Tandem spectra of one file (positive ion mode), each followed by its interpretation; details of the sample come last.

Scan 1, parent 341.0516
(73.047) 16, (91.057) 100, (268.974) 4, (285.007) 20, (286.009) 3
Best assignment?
Reads as siloxane background ion. This scan alone may not settle the call. Confidence 0.93. tR 143 s.

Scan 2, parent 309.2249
(57.034) 9 C3H5O+, (57.070) 3, (59.049) 100 C3H7O+, (69.070) 3, (80.948) 22, (82.945) 9, (87.044) 9 C4H7O2+, (101.059) 16 C5H9O2+, (115.075) 5 C6H11O2+, (117.090) 11 C6H13O2+, (149.022) 3, (239.094) 5, (283.027) 4
Annotation?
C15H33O6+; most likely C15H32O6 as [M+H]+. No structure assigned. Likely class: Organooxygen compounds. Confidence 0.88. tR 192 s.
Possible structures for C15H32O6 [M+H]+ (probability): PPG (5), CC(O)COC(C)COC(C)COC(C)COC(C)CO 0.30; CC(O)COCC(C)OC(C)COCC(C)OC(C)CO 0.05; CC(O)COC(C)COCC(C)OCC(C)OCC(C)O 0.03; something else 0.62

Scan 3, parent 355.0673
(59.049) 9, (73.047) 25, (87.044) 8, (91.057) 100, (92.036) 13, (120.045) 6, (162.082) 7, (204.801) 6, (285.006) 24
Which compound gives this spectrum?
Reads as siloxane background ion. Confidence 0.95. tR 198 s.

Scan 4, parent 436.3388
(57.070) 14 C4H9+, (71.086) 17 C5H11+, (92.036) 5, (93.036) 6, (95.016) 4, (101.059) 10 C5H9O2+, (149.022) 100 C8H5O3+, (150.025) 11, (167.032) 4 C8H7O4+
Identity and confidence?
C26H46NO4+; most likely C26H42O4 as [M+NH4]+. No structure assigned. Likely class: Benzene and substituted derivatives. Confidence 0.89. tR 149 s.
Possible structures for C26H42O4 [M+NH4]+ (probability): Dinonyl phthalate, CCCCCCCCCOC(=O)c1ccccc1C(=O)OCCCCCCCCC 0.11; Octyl decyl phthalate, CCCCCCCCCCOC(=O)c1ccccc1C(=O)OCCCCCCCC 0.05; 1-O-heptyl 2-O-undecyl benzene-1,2-dicarboxylate, CCCCCCCCCCCOC(=O)c1ccccc1C(=O)OCCCCCCC 0.04; bis(2-ethylheptyl) benzene-1,2-dicarboxylate, CCCCCC(CC)COC(=O)c1ccccc1C(=O)OCC(CC)CCCCC 0.03; something else 0.77

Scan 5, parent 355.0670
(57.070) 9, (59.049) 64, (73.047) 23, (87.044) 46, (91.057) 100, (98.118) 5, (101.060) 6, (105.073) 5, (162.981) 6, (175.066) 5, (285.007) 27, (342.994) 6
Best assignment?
Low-mass fragments fit 101.060 C5H9O2+, 87.044 C4H7O2+, 59.049 C3H7O+. No confident formula. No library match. tR 140 s.

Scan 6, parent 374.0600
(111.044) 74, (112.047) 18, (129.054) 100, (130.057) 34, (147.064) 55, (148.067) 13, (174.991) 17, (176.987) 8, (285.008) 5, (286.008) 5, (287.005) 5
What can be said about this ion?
Low-mass fragments fit 111.044 C6H7O2+. Tentative formulas, best first: C12H18NNaO9P+ (score 0.08, explains 74%). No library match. tR 141 s.

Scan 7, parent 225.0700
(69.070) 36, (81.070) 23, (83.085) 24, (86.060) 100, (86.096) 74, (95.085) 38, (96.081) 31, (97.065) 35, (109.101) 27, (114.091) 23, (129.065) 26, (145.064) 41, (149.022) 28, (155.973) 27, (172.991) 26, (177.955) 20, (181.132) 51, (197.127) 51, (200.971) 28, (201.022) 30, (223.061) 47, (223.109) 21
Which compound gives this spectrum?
Low-mass fragments fit 109.101 C8H13+, 97.065 C6H9O+, 96.081 C6H10N+, 95.085 C7H11+, 86.060 C4H8NO+, 83.085 C6H11+, 81.070 C6H9+, 69.070 C5H9+. No confident formula. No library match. tR 218 s.

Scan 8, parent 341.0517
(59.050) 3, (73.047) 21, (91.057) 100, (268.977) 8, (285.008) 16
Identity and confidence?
Tentative formulas, best first: C15H18ClN2OS2+ (score 0.26, explains 46%). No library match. tR 211 s.

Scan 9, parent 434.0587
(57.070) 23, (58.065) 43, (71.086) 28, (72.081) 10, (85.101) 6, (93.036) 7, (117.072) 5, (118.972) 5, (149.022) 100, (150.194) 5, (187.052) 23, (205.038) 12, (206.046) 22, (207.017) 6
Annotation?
Low-mass fragments fit 85.101 C6H13+, 72.081 C4H10N+, 71.086 C5H11+, 58.065 C3H8N+, 57.070 C4H9+. No confident formula. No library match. tR 205 s.

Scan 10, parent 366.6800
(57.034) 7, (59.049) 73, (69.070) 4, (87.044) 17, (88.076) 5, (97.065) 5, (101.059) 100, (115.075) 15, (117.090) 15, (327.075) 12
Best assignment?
Low-mass fragments fit 117.090 C6H13O2+, 115.075 C6H11O2+, 101.059 C5H9O2+, 87.044 C4H7O2+, 59.049 C3H7O+, 57.034 C3H5O+. No confident formula. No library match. tR 220 s.

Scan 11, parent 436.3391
(57.070) 24 C4H9+, (71.086) 23 C5H11+, (85.101) 8 C6H13+, (92.044) 8, (93.036) 9, (101.059) 23 C5H9O2+, (117.072) 5, (149.022) 100 C8H5O3+, (150.026) 8, (167.033) 7 C8H7O4+, (182.170) 5
Which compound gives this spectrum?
[M+NH4]+ of C26H42O4; probably Diisononyl phthalate, CC(C)CCCCCCOC(=O)c1ccccc1C(=O)OCCCCCCC(C)C or a near isomer. Likely class: Benzene and substituted derivatives. Confidence 0.84. tR 200 s.
Possible structures for C26H42O4 [M+NH4]+ (probability): Diisononyl phthalate, CC(C)CCCCCCOC(=O)c1ccccc1C(=O)OCCCCCCC(C)C 0.39; Bis(3,5,5-trimethylhexyl) phthalate, CC(CCOC(=O)c1ccccc1C(=O)OCCC(C)CC(C)(C)C)CC(C)(C)C 0.06; Dinonyl phthalate, CCCCCCCCCOC(=O)c1ccccc1C(=O)OCCCCCCCCC 0.04; something else 0.51

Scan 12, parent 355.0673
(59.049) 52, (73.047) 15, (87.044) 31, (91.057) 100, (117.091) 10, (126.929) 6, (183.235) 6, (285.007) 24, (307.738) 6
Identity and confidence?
Low-mass fragments fit 117.091 C6H13O2+, 87.044 C4H7O2+, 59.049 C3H7O+. No confident formula. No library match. tR 220 s.

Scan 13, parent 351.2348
(57.034) 4, (57.070) 5 C4H9+, (59.049) 22 C3H7O+, (69.070) 4, (71.086) 4, (77.042) 5, (87.044) 15 C4H7O2+, (93.036) 5, (97.064) 10 C6H9O+, (101.059) 100 C5H9O2+, (105.073) 3, (115.075) 20 C6H11O2+, (149.022) 7
Identity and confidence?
C17H35O7+; most likely C17H34O7 as [M+H]+. No structure assigned. Confidence 0.76. tR 140 s.

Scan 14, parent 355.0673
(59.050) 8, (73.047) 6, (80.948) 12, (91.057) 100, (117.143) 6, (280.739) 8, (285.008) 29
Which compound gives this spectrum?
Reads as siloxane background ion. Confidence 0.95. tR 187 s.

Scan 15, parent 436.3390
(57.070) 17 C4H9+, (71.086) 19 C5H11+, (83.085) 3, (85.101) 3, (87.994) 3, (92.038) 5, (93.036) 7, (95.016) 4, (101.059) 5 C5H9O2+, (117.072) 4, (149.022) 100 C8H5O3+, (150.026) 5, (212.064) 3
Best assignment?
[M+NH4]+ of C26H42O4; probably Diisononyl phthalate, CC(C)CCCCCCOC(=O)c1ccccc1C(=O)OCCCCCCC(C)C or a near isomer. Likely class: Benzene and substituted derivatives. Confidence 0.85. tR 211 s.
Possible structures for C26H42O4 [M+NH4]+ (probability): Diisononyl phthalate, CC(C)CCCCCCOC(=O)c1ccccc1C(=O)OCCCCCCC(C)C 0.39; Bis(3,5,5-trimethylhexyl) phthalate, CC(CCOC(=O)c1ccccc1C(=O)OCCC(C)CC(C)(C)C)CC(C)(C)C 0.06; Dinonyl phthalate, CCCCCCCCCOC(=O)c1ccccc1C(=O)OCCCCCCCCC 0.04; something else 0.51

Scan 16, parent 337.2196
(59.050) 100 C3H7O+, (69.070) 7 C5H9+, (80.948) 11, (87.044) 83 C4H7O2+, (97.065) 5 C6H9O+, (101.059) 39 C5H9O2+, (327.977) 6
Identity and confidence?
C16H33O7+; most likely C16H32O7 as [M+H]+. No structure assigned. Confidence 0.86. tR 189 s.

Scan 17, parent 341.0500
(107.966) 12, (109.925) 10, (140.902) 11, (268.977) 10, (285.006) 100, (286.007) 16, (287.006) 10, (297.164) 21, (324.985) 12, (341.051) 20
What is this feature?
Reads as siloxane background ion. Confidence 0.95. tR 189 s.

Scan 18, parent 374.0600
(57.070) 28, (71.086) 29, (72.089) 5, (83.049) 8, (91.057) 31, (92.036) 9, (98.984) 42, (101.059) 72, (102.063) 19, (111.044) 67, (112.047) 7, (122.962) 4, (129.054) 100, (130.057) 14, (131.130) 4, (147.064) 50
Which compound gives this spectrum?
Low-mass fragments fit 129.054 C6H9O3+, 111.044 C6H7O2+, 101.059 C5H9O2+, 83.049 C5H7O+, 71.086 C5H11+, 57.070 C4H9+. Tentative formulas, best first: C14H17NO9P+ (score 0.46, explains 73%). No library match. tR 212 s.

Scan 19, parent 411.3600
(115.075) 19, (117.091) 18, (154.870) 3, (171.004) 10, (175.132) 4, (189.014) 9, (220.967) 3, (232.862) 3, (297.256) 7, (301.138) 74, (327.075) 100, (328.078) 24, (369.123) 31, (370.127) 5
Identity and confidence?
Low-mass fragments fit 117.091 C6H13O2+, 115.075 C6H11O2+. No confident formula. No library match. tR 221 s.

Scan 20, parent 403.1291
(70.065) 7 C4H8N+, (109.101) 6 C8H13+, (149.022) 13 C8H5O3+, (301.134) 9 C11H22N2NaO6+, (345.123) 100 C12H22N2NaO8+, (346.124) 11, (403.129) 88 C14H24N2NaO10+ (precursor)
Annotation?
[M+Na]+ of C14H24N2O10, probably EGTA, O=C(O)CN(CCOCCOCCN(CC(=O)O)CC(=O)O)CC(=O)O. Likely class: Carboxylic acids and derivatives. Confidence 0.88. tR 213 s.
Possible structures for C14H24N2O10 [M+Na]+ (probability): EGTA, O=C(O)CN(CCOCCOCCN(CC(=O)O)CC(=O)O)CC(=O)O 0.88; something else 0.12

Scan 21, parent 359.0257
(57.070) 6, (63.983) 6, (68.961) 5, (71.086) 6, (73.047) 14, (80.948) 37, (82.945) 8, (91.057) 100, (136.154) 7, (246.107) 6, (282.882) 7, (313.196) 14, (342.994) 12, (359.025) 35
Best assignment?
Low-mass fragments fit 71.086 C5H11+, 57.070 C4H9+. No confident formula. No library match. tR 178 s.

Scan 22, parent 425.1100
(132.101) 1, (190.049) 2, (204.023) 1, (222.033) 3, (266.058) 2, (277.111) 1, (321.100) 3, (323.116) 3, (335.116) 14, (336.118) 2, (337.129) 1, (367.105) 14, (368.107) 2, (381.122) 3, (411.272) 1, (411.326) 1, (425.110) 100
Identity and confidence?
Probably not a sample metabolite as such: iron adduct ion, FeC18H27NO7+. Confidence 0.54. tR 170 s.

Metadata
Sample origin: Theonella swinhoei
Mass spectrometer: Q Exactive
Sample: strain: yellow chemotype
Title: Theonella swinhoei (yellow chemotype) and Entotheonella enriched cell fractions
